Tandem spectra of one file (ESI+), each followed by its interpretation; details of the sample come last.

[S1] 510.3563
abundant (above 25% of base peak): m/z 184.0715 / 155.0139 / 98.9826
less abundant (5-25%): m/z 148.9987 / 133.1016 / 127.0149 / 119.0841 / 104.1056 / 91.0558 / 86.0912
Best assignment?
Best ion formula, uncertain: C25H53NO7P+. Retention time: 429 s.

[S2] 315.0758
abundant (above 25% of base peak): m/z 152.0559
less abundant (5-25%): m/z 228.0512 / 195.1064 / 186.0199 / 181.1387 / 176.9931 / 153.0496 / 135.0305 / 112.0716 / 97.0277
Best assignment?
Formula candidates: C11H15N4O5S+ 0.20. Retention time: 140 s.

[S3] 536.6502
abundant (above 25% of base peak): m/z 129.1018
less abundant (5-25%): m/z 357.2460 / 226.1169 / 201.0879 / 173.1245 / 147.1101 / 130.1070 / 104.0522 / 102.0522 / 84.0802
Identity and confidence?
Fragments with one fitting formula: 84.0802 C5H10N+. Retention time: 234 s.

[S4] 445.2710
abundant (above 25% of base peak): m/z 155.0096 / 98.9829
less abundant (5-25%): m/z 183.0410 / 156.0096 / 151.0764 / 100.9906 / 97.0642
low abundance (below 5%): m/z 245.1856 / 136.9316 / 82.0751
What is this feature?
Best ion formula, uncertain: C25H42KO4+. This ion alone may not settle the call. Confidence 0.82. Retention time: 435 s.
Peak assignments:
- 183.0410: C7H12KO3+
- 155.0096: C5H8KO3+
- 97.0642: C6H9O+

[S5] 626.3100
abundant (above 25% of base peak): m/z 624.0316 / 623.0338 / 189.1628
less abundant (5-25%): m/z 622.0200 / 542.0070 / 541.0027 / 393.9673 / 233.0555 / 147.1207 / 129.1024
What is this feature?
Best ion formula, uncertain: C30H48N3O9S+. Much of the strong signal is not assigned to this ion. Retention time: 328 s.

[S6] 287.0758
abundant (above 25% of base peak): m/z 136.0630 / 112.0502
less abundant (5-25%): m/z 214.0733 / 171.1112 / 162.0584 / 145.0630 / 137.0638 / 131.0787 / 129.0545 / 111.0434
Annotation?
Fragments with one fitting formula: 129.0545 C6H9O3+, 112.0502 C4H6N3O+. Retention time: 93 s.

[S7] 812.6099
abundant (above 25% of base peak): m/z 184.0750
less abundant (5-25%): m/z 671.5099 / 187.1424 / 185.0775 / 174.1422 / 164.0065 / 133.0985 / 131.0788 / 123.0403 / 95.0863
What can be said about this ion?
Tentatively the lipid PC 38:4 (C46H84NO8P, [M+H]+). The selected precursor is its M+2 isotope peak. Confidence 0.54. Retention time: 552 s.

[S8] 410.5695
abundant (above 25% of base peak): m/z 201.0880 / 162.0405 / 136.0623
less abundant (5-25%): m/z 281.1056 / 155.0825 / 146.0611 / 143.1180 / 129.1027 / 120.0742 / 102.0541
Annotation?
Fragments with one fitting formula: 143.1180 C7H15N2O+, 129.1027 C6H13N2O+. Retention time: 174 s.

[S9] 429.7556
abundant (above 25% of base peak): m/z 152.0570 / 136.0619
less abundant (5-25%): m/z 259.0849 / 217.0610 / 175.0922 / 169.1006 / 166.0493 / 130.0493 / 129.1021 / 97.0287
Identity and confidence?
Fragments with one fitting formula: 169.1006 C13H13+, 130.0493 C5H8NO3+, 129.1021 C6H13N2O+, 97.0287 C5H5O2+. Retention time: 150 s.

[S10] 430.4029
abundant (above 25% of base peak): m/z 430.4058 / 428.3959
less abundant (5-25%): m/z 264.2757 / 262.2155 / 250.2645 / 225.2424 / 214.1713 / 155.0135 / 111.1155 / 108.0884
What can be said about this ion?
No annotation. Retention time: 430 s.

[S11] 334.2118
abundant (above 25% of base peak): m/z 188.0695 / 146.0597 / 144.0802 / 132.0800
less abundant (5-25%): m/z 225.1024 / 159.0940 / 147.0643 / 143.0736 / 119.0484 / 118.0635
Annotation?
C18H28N3O3+; most likely C18H27N3O3 as [M+H]+. No structure assigned. Confidence 0.76. Retention time: 187 s.
Peak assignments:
- 146.0597: C9H8NO+ (C9H20N2O2 lost)
- 144.0802: C10H10N+ (C8H18N2O3 lost)
- 143.0736: C10H9N+•
- 132.0800: C9H10N+
- 119.0484: C8H7O+
Chance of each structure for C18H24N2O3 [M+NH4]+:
- Trp-C7:0, CCCCCCC(=O)NC(Cc1c[nH]c2ccccc12)C(=O)O (in silico) (0.11)
- something else (0.89)

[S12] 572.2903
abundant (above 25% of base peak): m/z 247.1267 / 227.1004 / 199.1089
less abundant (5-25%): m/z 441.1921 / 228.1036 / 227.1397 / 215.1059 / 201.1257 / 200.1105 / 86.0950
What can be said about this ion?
No annotation. Retention time: 204 s.

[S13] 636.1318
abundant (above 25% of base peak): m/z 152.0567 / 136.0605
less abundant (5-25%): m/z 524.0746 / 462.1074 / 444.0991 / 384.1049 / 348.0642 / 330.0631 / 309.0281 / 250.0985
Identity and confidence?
Best ion formula, uncertain: C18H32N5O16P2+. This scan alone may not settle the call. Confidence 0.70. Retention time: 148 s.
Peak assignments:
- 152.0567: C5H6N5O+
- 136.0605: C4H10NO4+
Chance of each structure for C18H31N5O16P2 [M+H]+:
- CC(O)C(OC(OP(=O)(O)OP(=O)(O)OCC1OC(n2cnc3c(N)ncnc32)C(O)C1O)C(O)CO)C(O)CO (0.24)
- CC(C(O)CO)C(O)C(O)C(O)C(O)OP(=O)(O)OP(=O)(O)OCC1OC(n2cnc3c(N)ncnc32)C(O)C1O (0.15)
- something else (0.61)

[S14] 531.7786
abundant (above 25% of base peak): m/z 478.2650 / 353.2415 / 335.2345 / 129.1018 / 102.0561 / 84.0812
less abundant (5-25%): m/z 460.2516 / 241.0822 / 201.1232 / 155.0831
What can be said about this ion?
Fragments with one fitting formula: 84.0812 C5H10N+. Often a marker: 84.0812 (lysine or pipecolate immonium); isomers are possible. Retention time: 237 s.

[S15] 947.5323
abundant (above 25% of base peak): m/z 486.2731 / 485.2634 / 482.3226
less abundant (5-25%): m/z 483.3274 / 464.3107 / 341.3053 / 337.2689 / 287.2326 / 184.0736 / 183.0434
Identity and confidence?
Best ion formula, uncertain: C46H86NaO14P2+. This ion alone may not settle the call. Confidence 0.74. Retention time: 439 s.
Peak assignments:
- 485.2634: C23H43NaO7P+
- 341.3053: C21H41O3+
- 184.0736: C9H12O4+•
- 183.0434: C12H7O2+

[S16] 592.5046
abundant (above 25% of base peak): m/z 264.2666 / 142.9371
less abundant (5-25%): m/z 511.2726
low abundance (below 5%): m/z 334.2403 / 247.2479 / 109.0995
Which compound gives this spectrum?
Best ion formula, uncertain: C40H66NO2+. This scan alone may not settle the call. Much of the strong signal is not assigned to this ion. Retention time: 637 s.

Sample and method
Organism: Mus musculus
Instrument: maXis
Background: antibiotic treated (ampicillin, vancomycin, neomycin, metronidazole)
Extract: methanol-water (7:3)
Material: jejunum
Method: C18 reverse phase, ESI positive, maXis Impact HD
Health: healthy
Treatment: gavage of Tyrosocholic acid
Project: Antibiotic Mice All Tissue
Tags: Antibiotics, Bile Acids, Mice tissue
Repository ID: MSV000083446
